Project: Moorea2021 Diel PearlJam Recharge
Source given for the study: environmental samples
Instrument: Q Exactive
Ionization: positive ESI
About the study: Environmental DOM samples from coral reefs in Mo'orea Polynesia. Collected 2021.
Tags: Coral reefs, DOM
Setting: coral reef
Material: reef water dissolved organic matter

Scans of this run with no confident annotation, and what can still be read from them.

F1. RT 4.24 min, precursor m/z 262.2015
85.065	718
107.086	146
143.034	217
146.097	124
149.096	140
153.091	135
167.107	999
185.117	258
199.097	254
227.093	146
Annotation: Likely formula C13H24O4 ([M+NH4]+, ion C13H28NO4+).
Assigned peaks: m/z 85.065 C5H9O+; m/z 107.086 C8H11+; m/z 149.096 C10H13O+; m/z 167.107 C10H15O2+ loss of C3H13NO2; m/z 185.117 C10H17O3+ loss of C3H11NO

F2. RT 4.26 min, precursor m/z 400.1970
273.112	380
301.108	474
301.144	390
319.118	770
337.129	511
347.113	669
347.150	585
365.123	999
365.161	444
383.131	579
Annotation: Likely formula C19H26O8 ([M+NH4]+, ion C19H30NO8+).
Assigned peaks: m/z 273.112 C16H17O4+; m/z 301.108 C17H17O5+ loss of C2H13NO3; m/z 301.144 C18H21O4+ loss of CH9NO4; m/z 319.118 C17H19O6+ loss of C2H11NO2; m/z 337.129 C17H21O7+ loss of C2H9NO; m/z 347.150 C19H23O6+ loss of 2 H2O + NH3

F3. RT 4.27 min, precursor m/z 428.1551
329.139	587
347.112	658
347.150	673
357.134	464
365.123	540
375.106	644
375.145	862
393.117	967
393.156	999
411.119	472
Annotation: Likely formula C19H22O10 ([M+NH4]+, ion C19H26NO10+).
Assigned peaks: m/z 347.112 C18H19O7+ loss of CH7NO3; m/z 365.123 C18H21O8+ loss of CH5NO2; m/z 393.117 C19H21O9+ loss of H2O + NH3

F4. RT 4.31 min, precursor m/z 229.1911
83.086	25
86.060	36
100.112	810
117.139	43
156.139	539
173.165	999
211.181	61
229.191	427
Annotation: [M+H]+ of C12H24N2O2, probably N-[6-(propanoylamino)hexyl]propanamide, CCC(=O)NCCCCCCNC(=O)CC.
Assigned peaks: m/z 100.112 C6H14N+; m/z 117.139 C6H17N2+; m/z 156.139 C9H18NO+ loss of C3H7NO; m/z 173.165 C9H21N2O+ loss of C3H4O; m/z 211.181 C12H23N2O+ loss of H2O; m/z 229.191 C12H25N2O2+ (precursor)
Chance of each structure for C12H24N2O2 [M+H]+: 0.74 N-[6-(propanoylamino)hexyl]propanamide, CCC(=O)NCCCCCCNC(=O)CC; 0.26 none of these

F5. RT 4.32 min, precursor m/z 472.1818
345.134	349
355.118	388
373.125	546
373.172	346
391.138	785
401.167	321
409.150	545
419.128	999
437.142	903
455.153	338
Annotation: Likely formula C21H26O11 ([M+NH4]+, ion C21H30NO11+).
Assigned peaks: m/z 345.134 C19H21O6+; m/z 355.118 C20H19O6+; m/z 391.138 C20H23O8+ loss of CH7NO3; m/z 409.150 C20H25O9+ loss of CH5NO2

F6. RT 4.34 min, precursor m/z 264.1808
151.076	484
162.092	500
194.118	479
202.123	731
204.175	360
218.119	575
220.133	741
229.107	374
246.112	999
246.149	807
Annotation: The ion is C12H26NO5+. This scan alone may not settle the call.

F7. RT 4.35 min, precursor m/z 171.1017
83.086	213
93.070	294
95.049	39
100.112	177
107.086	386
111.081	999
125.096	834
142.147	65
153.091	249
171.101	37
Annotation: Likely formula C9H14O3 ([M+H]+, ion C9H15O3+). Likely class: Lactones.
Assigned peaks: m/z 83.086 C6H11+ loss of C3H4O3; m/z 93.070 C7H9+ loss of C2H6O3; m/z 107.086 C8H11+ loss of CH2O2 + H2O; m/z 111.081 C7H11O+ loss of C2H4O2; m/z 125.096 C8H13O+ loss of CH2O2; m/z 153.091 C9H13O2+ loss of H2O; m/z 171.101 C9H15O3+ (precursor)

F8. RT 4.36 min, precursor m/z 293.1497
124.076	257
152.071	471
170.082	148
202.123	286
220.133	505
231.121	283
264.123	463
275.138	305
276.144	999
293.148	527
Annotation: The ion is C15H21N2O4+. Another ion of the same compound would help confirm this.
Assigned peaks: m/z 124.076 C7H10NO+; m/z 152.071 C8H10NO2+; m/z 170.082 C8H12NO3+; m/z 202.123 C13H16NO+ loss of C2H5NO3; m/z 220.133 C13H18NO2+ loss of C2H3NO2; m/z 264.123 C14H18NO4+ loss of CH3N; m/z 275.138 C15H19N2O3+ loss of H2O; m/z 293.148 C15H21N2O4+ (precursor)

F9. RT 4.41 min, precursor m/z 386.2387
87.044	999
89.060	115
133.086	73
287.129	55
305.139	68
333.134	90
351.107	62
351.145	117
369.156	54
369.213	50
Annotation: Likely formula C16H32O9 ([M+NH4]+, ion C16H36NO9+).
Assigned peaks: m/z 87.044 C4H7O2+; m/z 89.060 C4H9O2+; m/z 133.086 C6H13O3+; m/z 369.213 C16H33O9+ loss of NH3

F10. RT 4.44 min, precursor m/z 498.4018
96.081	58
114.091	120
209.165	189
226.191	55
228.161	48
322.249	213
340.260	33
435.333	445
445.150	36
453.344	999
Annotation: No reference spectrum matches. No formula scored well. Precursor loses C2H7N to 453.344. Fragments with one fitting formula: 114.091 C6H12NO+, 96.081 C6H10N+.

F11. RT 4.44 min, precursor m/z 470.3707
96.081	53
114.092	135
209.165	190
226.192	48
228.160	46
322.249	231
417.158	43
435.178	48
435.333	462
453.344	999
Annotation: [M+NH4]+ of C24H44N4O4; best candidate, uncertain: O=C1CCCCCNC(=O)CCCCCNC(=O)CCCCCNC(=O)CCCCCN1.
Assigned peaks: m/z 96.081 C6H10N+; m/z 114.092 C6H12NO+; m/z 209.165 C12H21N2O+; m/z 226.192 C12H24N3O+; m/z 228.160 C12H22NO3+; m/z 322.249 C18H32N3O2+; m/z 435.333 C24H43N4O3+ loss of H2O + NH3; m/z 453.344 C24H45N4O4+ loss of NH3
Chance of each structure for C24H44N4O4 [M+NH4]+: 0.61 O=C1CCCCCNC(=O)CCCCCNC(=O)CCCCCNC(=O)CCCCCN1; 0.39 none of these

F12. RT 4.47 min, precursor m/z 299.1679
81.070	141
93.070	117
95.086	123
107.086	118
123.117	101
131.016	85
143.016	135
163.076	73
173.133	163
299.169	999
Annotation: Tentative composition C16H27O3S+.
Assigned peaks: m/z 81.070 C6H9+; m/z 93.070 C7H9+; m/z 95.086 C7H11+; m/z 107.086 C8H11+; m/z 123.117 C9H15+; m/z 131.016 C5H7O2S+; m/z 143.016 C6H7O2S+; m/z 163.076 C10H11O2+; m/z 173.133 C13H17+; m/z 299.169 C16H27O3S+ (precursor)

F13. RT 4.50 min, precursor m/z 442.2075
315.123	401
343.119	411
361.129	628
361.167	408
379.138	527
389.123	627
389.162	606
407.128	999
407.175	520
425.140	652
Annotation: Likely formula C21H28O9 ([M+NH4]+, ion C21H32NO9+).

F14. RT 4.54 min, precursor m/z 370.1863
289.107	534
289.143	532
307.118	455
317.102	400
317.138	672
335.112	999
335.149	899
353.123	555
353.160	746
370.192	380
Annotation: Likely formula C18H24O7 ([M+NH4]+, ion C18H28NO7+).
Assigned peaks: m/z 289.107 C16H17O5+ loss of C2H11NO2; m/z 289.143 C17H21O4+ loss of CH7NO3; m/z 307.118 C16H19O6+ loss of C2H9NO; m/z 317.138 C18H21O5+ loss of 2 H2O + NH3; m/z 335.149 C18H23O6+ loss of H2O + NH3; m/z 353.160 C18H25O7+ loss of NH3

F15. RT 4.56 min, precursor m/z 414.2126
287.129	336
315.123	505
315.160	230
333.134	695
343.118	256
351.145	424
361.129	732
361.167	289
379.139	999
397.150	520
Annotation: Likely formula C20H28O8 ([M+NH4]+, ion C20H32NO8+).

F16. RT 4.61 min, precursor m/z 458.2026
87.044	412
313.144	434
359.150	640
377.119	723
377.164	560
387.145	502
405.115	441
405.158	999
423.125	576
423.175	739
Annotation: Likely formula C21H28O10 ([M+NH4]+, ion C21H32NO10+).

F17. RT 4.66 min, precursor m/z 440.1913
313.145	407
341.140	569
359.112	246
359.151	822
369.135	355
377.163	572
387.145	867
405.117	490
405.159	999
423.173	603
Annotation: The ion is C21H30NO9+. This scan alone may not settle the call.

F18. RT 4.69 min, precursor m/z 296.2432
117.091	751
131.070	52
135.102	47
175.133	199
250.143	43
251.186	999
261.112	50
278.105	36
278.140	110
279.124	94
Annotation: [M+NH4]+ of C14H30O5; best candidate, uncertain: CCOCC(C)OCC(C)OCC(C)OCC(C)O. Likely class: Organooxygen compounds.
Assigned peaks: m/z 117.091 C6H13O2+; m/z 131.070 C6H11O3+; m/z 135.102 C6H15O3+; m/z 251.186 C12H27O5+ loss of C2H7N
Chance of each structure for C14H30O5 [M+NH4]+: 0.59 CCOCC(C)OCC(C)OCC(C)OCC(C)O; 0.06 2-[2-[2-(2-ethoxypropoxy)propoxy]propoxy]propan-1-ol, CCOC(C)COC(C)COC(C)COC(C)CO; 0.35 none of these

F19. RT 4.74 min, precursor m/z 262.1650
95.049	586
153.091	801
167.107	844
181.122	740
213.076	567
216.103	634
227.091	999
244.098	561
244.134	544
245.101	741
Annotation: The ion is C12H24NO5+. This scan alone may not settle the call.
Assigned peaks: m/z 95.049 C6H7O+; m/z 153.091 C9H13O2+; m/z 167.107 C10H15O2+ loss of C2H9NO3; m/z 181.122 C11H17O2+ loss of CH7NO3

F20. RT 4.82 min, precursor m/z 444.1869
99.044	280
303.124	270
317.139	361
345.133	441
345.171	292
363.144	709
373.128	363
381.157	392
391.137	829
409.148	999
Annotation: Likely formula C20H26O10 ([M+NH4]+, ion C20H30NO10+).
Assigned peaks: m/z 99.044 C5H7O2+; m/z 303.124 C17H19O5+; m/z 317.139 C18H21O5+; m/z 345.133 C19H21O6+ loss of CH9NO4; m/z 363.144 C19H23O7+ loss of CH7NO3; m/z 373.128 C20H21O7+ loss of H9NO3

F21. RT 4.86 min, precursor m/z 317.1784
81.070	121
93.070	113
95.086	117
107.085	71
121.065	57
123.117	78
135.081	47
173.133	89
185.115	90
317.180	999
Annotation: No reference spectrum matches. Formula candidates: C16H29O4S+ (score 0.31, explains 78%). Fragments with one fitting formula: 173.133 C13H17+, 123.117 C9H15+, 107.085 C8H11+, 95.086 C7H11+, 93.070 C7H9+, 81.070 C6H9+.

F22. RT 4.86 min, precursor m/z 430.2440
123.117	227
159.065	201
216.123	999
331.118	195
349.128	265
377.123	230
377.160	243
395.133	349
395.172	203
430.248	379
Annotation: The ion is C21H36NO8+. This scan alone may not settle the call.

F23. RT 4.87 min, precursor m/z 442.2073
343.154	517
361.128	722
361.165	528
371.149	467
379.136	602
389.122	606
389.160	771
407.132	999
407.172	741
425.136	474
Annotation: The ion is C21H32NO9+.
Assigned peaks: m/z 343.154 C20H23O5+ loss of CH9NO4; m/z 361.128 C19H21O7+ loss of C2H11NO2; m/z 361.165 C20H25O6+ loss of CH7NO3; m/z 371.149 C21H23O6+ loss of H9NO3; m/z 389.160 C21H25O7+ loss of 2 H2O + NH3; m/z 407.172 C21H27O8+ loss of H2O + NH3

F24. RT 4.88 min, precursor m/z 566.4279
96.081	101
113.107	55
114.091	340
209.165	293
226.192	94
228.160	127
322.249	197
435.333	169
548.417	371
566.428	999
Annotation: [M+H]+ of C30H55N5O5; best candidate, uncertain: O=C1CCCCCNC(=O)CCCCCNC(=O)CCCCCNC(=O)CCCCCNC(=O)CCCCCN1.
Assigned peaks: m/z 96.081 C6H10N+; m/z 113.107 C6H13N2+; m/z 114.091 C6H12NO+; m/z 209.165 C12H21N2O+; m/z 226.192 C12H24N3O+; m/z 228.160 C12H22NO3+; m/z 322.249 C18H32N3O2+; m/z 435.333 C24H43N4O3+; m/z 548.417 C30H54N5O4+ loss of H2O; m/z 566.428 C30H56N5O5+ (precursor)
Chance of each structure for C30H55N5O5 [M+H]+: 0.58 O=C1CCCCCNC(=O)CCCCCNC(=O)CCCCCNC(=O)CCCCCNC(=O)CCCCCN1; 0.42 none of these

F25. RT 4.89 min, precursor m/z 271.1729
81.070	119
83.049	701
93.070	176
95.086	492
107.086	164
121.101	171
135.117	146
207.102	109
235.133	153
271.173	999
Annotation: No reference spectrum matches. Formula candidates: C15H27O2S+ (score 0.69, explains 78%). Assuming C15H27O2S+: fragments: 135.117 C10H15+, 121.101 C9H13+, 107.086 C8H11+, 95.086 C7H11+, 93.070 C7H9+, 83.049 C5H7O+, 81.070 C6H9+.

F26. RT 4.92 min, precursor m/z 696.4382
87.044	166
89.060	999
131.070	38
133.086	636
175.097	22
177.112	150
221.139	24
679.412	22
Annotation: [M+NH4]+ of C30H62O16, probably HO-PEG15-OH, OCCOCCOCCOCCOCCOCCOCCOCCOCCOCCOCCOCCOCCOCCOCCO. Likely class: Organooxygen compounds.
Assigned peaks: m/z 87.044 C4H7O2+; m/z 89.060 C4H9O2+; m/z 133.086 C6H13O3+; m/z 177.112 C8H17O4+
Chance of each structure for C30H62O16 [M+NH4]+: 0.89 HO-PEG15-OH, OCCOCCOCCOCCOCCOCCOCCOCCOCCOCCOCCOCCOCCOCCOCCO; 0.11 none of these

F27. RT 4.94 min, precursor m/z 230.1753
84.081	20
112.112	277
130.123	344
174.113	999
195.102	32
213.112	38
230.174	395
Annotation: [M+H]+ of C12H23NO3, probably Icaridin, CCC(C)OC(=O)N1CCCCC1CCO.
Assigned peaks: m/z 112.112 C7H14N+; m/z 130.123 C7H16NO+; m/z 174.113 C8H16NO3+ loss of C4H8; m/z 230.174 C12H24NO3+ (precursor)
Chance of each structure for C12H23NO3 [M+H]+: 0.81 Icaridin, CCC(C)OC(=O)N1CCCCC1CCO; 0.19 none of these

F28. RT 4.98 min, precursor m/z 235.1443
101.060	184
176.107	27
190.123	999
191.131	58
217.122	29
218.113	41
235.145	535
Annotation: Likely formula C13H18N2O2 ([M+H]+, ion C13H19N2O2+).
Assigned peaks: m/z 101.060 C5H9O2+; m/z 190.123 C12H16NO+ loss of CH3NO; m/z 235.145 C13H19N2O2+ (precursor)

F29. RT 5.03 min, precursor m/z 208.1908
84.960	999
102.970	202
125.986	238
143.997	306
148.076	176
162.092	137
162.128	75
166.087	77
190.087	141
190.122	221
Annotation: Tentative composition C10H26NO3+. This spectrum alone may not be enough to confirm it. Some main peaks are unassigned, so the spectrum may be mixed.

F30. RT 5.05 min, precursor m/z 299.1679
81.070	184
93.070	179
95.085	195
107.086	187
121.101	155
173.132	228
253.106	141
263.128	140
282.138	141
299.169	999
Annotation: Tentative composition C16H27O3S+. This scan alone may not settle the call.
Assigned peaks: m/z 81.070 C6H9+; m/z 93.070 C7H9+; m/z 95.085 C7H11+; m/z 107.086 C8H11+; m/z 121.101 C9H13+; m/z 173.132 C13H17+; m/z 299.169 C16H27O3S+ (precursor)
